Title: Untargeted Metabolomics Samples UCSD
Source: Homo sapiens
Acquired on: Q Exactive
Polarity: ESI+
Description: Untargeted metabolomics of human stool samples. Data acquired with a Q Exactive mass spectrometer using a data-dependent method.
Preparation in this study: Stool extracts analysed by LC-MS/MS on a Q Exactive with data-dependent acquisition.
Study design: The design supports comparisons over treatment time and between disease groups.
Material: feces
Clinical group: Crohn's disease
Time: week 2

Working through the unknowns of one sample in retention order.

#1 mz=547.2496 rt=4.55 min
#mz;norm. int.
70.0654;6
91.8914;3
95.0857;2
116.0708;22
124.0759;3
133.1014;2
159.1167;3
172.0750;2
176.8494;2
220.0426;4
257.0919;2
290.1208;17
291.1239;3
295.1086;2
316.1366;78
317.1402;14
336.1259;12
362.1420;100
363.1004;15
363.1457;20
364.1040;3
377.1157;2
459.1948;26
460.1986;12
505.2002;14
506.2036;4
Small ions: 116.0708 C5H10NO2+, 70.0654 C4H8N+.

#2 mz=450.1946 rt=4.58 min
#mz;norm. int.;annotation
196.0434;2;
220.0426;3;
240.0325;11;C10H10NO4S+
266.0482;70;C12H12NO4S+
267.0516;8;
272.1102;5;C16H18NOS+
273.0943;4;
280.0639;47;C13H14NO4S+
281.0671;6;
290.1209;43;C16H20NO2S+
291.1242;7;
292.0638;26;C14H14NO4S+
292.1001;9;C15H18NO3S+
293.0673;4;
306.1156;2;
316.1365;4;C18H22NO2S+
318.1162;3;
336.1264;28;C17H22NO4S+
337.1298;6;
344.1315;7;C19H22NO3S+
361.1346;4;
362.1422;100;C19H24NO4S+
363.1454;20;
364.1364;2;
372.1265;4;
388.1943;4;C22H30NO3S+
390.1368;5;C20H24NO5S+
408.1476;92;C20H26NO6S+
409.1508;23;
410.1438;3;
432.1839;3;
Best ion formula, uncertain: C23H32NO6S+. Estimated probability 0.75.

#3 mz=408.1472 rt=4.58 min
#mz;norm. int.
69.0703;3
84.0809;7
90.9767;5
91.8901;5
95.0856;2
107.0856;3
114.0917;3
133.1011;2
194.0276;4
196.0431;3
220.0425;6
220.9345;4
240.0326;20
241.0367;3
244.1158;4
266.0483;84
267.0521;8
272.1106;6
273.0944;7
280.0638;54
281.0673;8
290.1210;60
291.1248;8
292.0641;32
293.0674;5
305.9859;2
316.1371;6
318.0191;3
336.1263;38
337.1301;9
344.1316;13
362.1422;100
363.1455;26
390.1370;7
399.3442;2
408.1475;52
Formula candidates: C20H26NO6S+ 0.55. If right, neutral C20H25NO6S, [M+H]+. If C20H26NO6S+: peaks explained: 390.1370 C20H24NO5S+, 362.1422 C19H24NO4S+, 344.1316 C19H22NO3S+, 336.1263 C17H22NO4S+, 316.1371 C18H22NO2S+, 292.0641 C14H14NO4S+, 290.1210 C16H20NO2S+, 280.0638 C13H14NO4S+, 273.0944 C16H17O2S+, 272.1106 C16H18NOS+, 266.0483 C12H12NO4S+, 244.1158 C15H18NS+, 240.0326 C10H10NO4S+, 220.0425 C11H10NO2S+, 194.0276 C9H8NO2S+, 84.0809 C5H10N+. Mass differences fit CH2O2 to 362.1422, CH2O2 + H2O to 344.1316.

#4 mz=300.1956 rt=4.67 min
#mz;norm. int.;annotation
55.0547;5;C4H7+
57.0703;4;C4H9+
67.0546;2;C5H7+
69.0702;12;C5H9+
71.0858;2;C5H11+
81.0700;7;C6H9+
83.0857;10;C6H11+
89.0598;4;
93.0699;2;C7H9+
95.0856;6;C7H11+
97.1013;11;C7H13+
107.0856;2;C8H11+
109.1014;4;C8H13+
111.1169;5;C8H15+
119.0858;3;C9H11+
121.1013;3;C9H13+
123.1168;3;C9H15+
133.1014;4;C10H13+
135.1171;2;C10H15+
147.1170;3;C11H15+
149.1327;2;C11H17+
175.1485;3;C13H19+
206.1178;9;C12H16NO2+
220.1331;3;C13H18NO2+
230.1176;2;C14H16NO2+
232.1331;2;C14H18NO2+
240.1381;2;C16H18NO+
244.1332;4;C15H18NO2+
245.2262;4;
257.1406;4;C16H19NO2+•
258.1488;15;C16H20NO2+
259.1520;3;
263.2368;3;
272.2008;7;C18H26NO+
282.1854;2;C19H24NO+
300.1958;100;C19H26NO2+ (precursor)
Likely formula C19H25NO2 ([M+H]+, ion C19H26NO2+). Estimated probability 0.82.

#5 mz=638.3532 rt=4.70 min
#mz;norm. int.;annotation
65.9252;3;
67.0546;3;
76.0395;22;C2H6NO2+
81.0700;7;C6H9+
83.0857;3;
91.8923;3;
95.0854;4;C7H11+
109.1012;6;C8H13+
135.1172;4;
151.0755;100;C9H11O2+
152.0789;4;
161.0961;3;
165.0913;7;C10H13O2+
175.0753;14;C11H11O2+
175.1121;14;C12H15O+
189.1276;8;C13H17O+
191.1069;17;C12H15O2+
203.1428;3;
205.1229;5;C13H17O2+
217.0860;11;C13H13O3+
247.0965;8;C14H15O4+
248.9739;3;
291.0860;5;C15H15O6+
312.2536;6;C18H34NO3+
320.7274;3;
324.2531;10;C19H34NO3+
387.2893;5;C25H39O3+
444.3100;5;C27H42NO4+
462.3212;5;C27H44NO5+
484.9163;3;
528.7111;4;
585.3235;4;
Likely formula C33H51NO11 ([M+H]+, ion C33H52NO11+). Estimated probability 0.75.

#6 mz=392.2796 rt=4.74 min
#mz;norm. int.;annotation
60.0812;8;C3H10N+
67.8923;4;
69.0703;4;C5H9+
71.9116;4;
81.0701;7;C6H9+
81.1107;5;
85.0285;100;C4H5O2+
86.0318;20;
90.9767;5;
93.0700;8;C7H9+
95.0856;10;C7H11+
99.0442;7;C5H7O2+
100.0604;4;
105.0701;6;C8H9+
106.0732;5;
107.0856;5;C8H11+
114.0531;4;
119.0858;11;C9H11+
121.1014;6;C9H13+
123.0806;4;C8H11O+
133.1016;7;C10H13+
134.1053;4;
149.0961;5;C10H13O+
150.0267;4;
150.1185;4;
155.0705;8;C8H11O3+
178.9576;4;
197.0811;15;C10H13O4+
228.8134;4;
232.1779;6;
234.2506;5;
301.0968;5;
321.0064;5;
334.2083;5;
Best ion formula, uncertain: C23H38NO4+. Estimated probability 0.81.

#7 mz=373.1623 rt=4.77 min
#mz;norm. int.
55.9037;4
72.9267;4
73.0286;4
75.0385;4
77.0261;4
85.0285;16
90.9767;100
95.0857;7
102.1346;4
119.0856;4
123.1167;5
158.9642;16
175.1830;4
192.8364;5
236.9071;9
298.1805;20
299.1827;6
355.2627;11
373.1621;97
Ion formula C19H26NaO6+; adduct and structure open. This ion alone may not settle the call. Some main peaks are unassigned, so the spectrum may be mixed.

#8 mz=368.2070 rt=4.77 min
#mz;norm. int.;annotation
54.9176;4;
57.0704;9;C4H9+
60.0813;6;C3H10N+
67.0546;8;C5H7+
69.0702;7;C5H9+
81.0700;13;C6H9+
85.0285;100;C4H5O2+
86.0320;4;
89.0597;4;
90.9767;11;
91.8906;12;
91.8933;5;
91.9803;4;
93.0697;4;C7H9+
95.0856;15;C7H11+
97.1008;5;C7H13+
100.0757;12;C5H10NO+
109.1013;10;C8H13+
121.1016;6;C9H13+
123.1170;6;C9H15+
185.8269;4;
197.0812;10;C10H13O4+
207.1748;10;C14H23O+
225.1850;11;C14H25O2+
235.0959;5;C13H15O4+
309.2059;35;C18H29O4+
310.2087;6;
310.2745;11;
317.7200;5;
319.8106;4;
319.8995;6;
350.3040;5;
A weak lead: CAR 12:4;O2, C19H29NO6, [M+H]+. Estimated probability 0.60.

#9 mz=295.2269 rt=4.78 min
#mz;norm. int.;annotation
55.0548;17;C4H7+
57.0704;25;C4H9+
67.0546;37;C5H7+
69.0703;18;C5H9+
71.0859;69;C5H11+
80.9480;15;
81.0701;78;C6H9+
83.0857;24;C6H11+
85.0285;36;C4H5O2+
85.1013;33;C6H13+
90.9767;100;
91.0543;18;C7H7+
93.0700;23;C7H9+
95.0856;72;C7H11+
97.1013;15;C7H13+
99.0806;54;C6H11O+
107.0856;22;C8H11+
109.1014;27;C8H13+
113.0963;29;C7H13O+
121.1014;29;C9H13+
133.1017;25;C10H13+
135.1172;23;C10H15+
139.1121;14;C9H15O+
147.1172;53;C11H15+
149.1325;19;C11H17+
158.9642;39;
165.1275;18;C11H17O+
167.1432;13;C11H19O+
193.1230;14;C12H17O2+
221.1173;21;
232.9275;15;
243.2110;19;
261.2216;26;
277.2173;34;C18H29O2+
279.2321;74;
295.2267;45;C18H31O3+ (precursor)
Likely formula C18H30O3 ([M+H]+, ion C18H31O3+). Estimated probability 0.80.

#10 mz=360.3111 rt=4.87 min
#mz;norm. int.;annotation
55.0546;4;C4H7+
67.0546;7;C5H7+
69.0702;7;C5H9+
71.0859;21;C5H11+
78.8858;4;
81.0700;15;C6H9+
83.0857;4;
91.0541;6;C7H7+
91.8923;5;
93.0700;6;C7H9+
95.0854;20;C7H11+
97.0649;4;
98.0685;4;
99.0805;26;C6H11O+
107.0857;12;C8H11+
109.1013;10;C8H13+
121.1012;9;C9H13+
123.1170;6;C9H15+
130.0903;4;
133.0546;4;
135.1173;6;C10H15+
137.0967;4;
137.1329;5;C10H17+
147.1171;20;C11H15+
165.1275;13;C11H17O+
181.1586;7;C12H21O+
220.7769;4;
243.2106;8;C18H27+
261.2215;17;C18H29O+
279.2319;100;C18H31O2+
280.2355;18;
297.2422;88;C18H33O3+
298.2452;22;
Likely formula C20H38O4 ([M+NH4]+, ion C20H42NO4+). Likely class: Fatty Acyls. Estimated probability 0.90.

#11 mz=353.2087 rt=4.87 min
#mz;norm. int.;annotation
57.0705;29;C4H9+
61.8934;24;
68.9877;24;
81.0699;24;C6H9+
81.8835;23;
95.0855;31;C7H11+
107.0856;32;C8H11+
109.1018;32;C8H13+
126.0554;33;
147.1174;30;C11H15+
241.8371;27;
318.1742;28;
353.2096;100;C18H34KO4+ (precursor)
Ion formula C18H34KO4+; adduct and structure open. This ion alone may not settle the call. Estimated probability 0.95.

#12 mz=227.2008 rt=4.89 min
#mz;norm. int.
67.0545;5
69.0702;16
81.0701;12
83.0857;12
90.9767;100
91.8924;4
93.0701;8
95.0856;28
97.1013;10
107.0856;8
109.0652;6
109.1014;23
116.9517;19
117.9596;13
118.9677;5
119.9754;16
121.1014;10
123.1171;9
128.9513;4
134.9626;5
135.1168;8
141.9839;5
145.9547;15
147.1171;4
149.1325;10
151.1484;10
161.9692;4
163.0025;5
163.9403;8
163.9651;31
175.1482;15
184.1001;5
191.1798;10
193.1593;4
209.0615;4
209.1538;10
Likely formula C14H26O2 ([M+H]+, ion C14H27O2+). Some main peaks are unassigned, so the spectrum may be mixed.

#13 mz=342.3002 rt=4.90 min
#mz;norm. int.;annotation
53.0057;5;
55.0548;7;C4H7+
62.0604;100;C2H8NO+
63.0637;6;
69.0700;7;C5H9+
72.9197;6;
79.0542;8;C6H7+
81.0700;10;C6H9+
83.0857;7;C6H11+
86.0965;27;C5H12N+
87.0442;9;C4H7O2+
89.0598;23;
90.9767;9;
95.0161;9;
95.0856;19;C7H11+
106.0512;6;
109.1012;10;C8H13+
116.8938;7;
121.1016;12;C9H13+
123.0412;7;
131.0496;10;
133.0861;7;
137.0600;10;C8H9O2+
163.0751;6;
168.9787;7;
193.0288;6;
231.1375;15;
240.2315;9;C15H30NO+
252.8261;6;
264.8177;6;
312.1088;7;
318.7888;7;
324.2893;36;C20H38NO2+
A weak lead: NAE 18:1;O, C20H39NO3, [M+H]+. Estimated probability 0.55.

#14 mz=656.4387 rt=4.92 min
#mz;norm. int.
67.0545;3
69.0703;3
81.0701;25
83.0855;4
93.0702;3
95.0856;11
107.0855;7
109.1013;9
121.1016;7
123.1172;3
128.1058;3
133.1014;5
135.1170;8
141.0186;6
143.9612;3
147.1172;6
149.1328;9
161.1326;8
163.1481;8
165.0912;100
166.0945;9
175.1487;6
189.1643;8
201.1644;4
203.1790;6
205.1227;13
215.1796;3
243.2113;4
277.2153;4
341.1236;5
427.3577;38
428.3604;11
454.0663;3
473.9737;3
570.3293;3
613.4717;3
Small ions: 163.1481 C12H19+, 161.1326 C12H17+, 149.1328 C11H17+, 147.1172 C11H15+, 141.0186 C6H5O4+, 135.1170 C10H15+, 121.1016 C9H13+, 109.1013 C8H13+, 107.0855 C8H11+, 95.0856 C7H11+, 81.0701 C6H9+.

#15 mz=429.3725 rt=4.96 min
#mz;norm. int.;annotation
57.0703;2;
69.0702;4;
71.0859;2;
81.0701;4;C6H9+
86.0965;9;
90.9766;14;
95.0855;2;
106.0500;4;
109.1012;3;
132.1021;4;
137.0966;2;
145.0611;6;
151.0759;2;
158.9642;9;
163.0714;6;
165.0912;100;C10H13O2+
166.0945;13;
205.1232;3;
226.9512;7;
421.2280;2;
Likely formula C29H48O2 ([M+H]+, ion C29H49O2+). Estimated probability 0.72.
Possible structures (probability): 0.13 Cc1c(C)c2c(c(C)c1O)CCC(C)(C=CCC(C)CCCC(C)CCCC(C)C)O2 as [M+H]+; 0.07 Cc1c(C)c2c(c(C)c1O)CCC(C)(CCCC(C)CCCC(C)CCCC(C)(C)O)O2 as [M+H-H2O]+; 0.04 13-hydroxy-alpha-tocopherol, Cc1c(C)c2c(c(C)c1O)CCC(C)(CCCC(C)CCCC(C)CCCC(C)CO)O2 as [M+H-H2O]+; 0.76 none of these
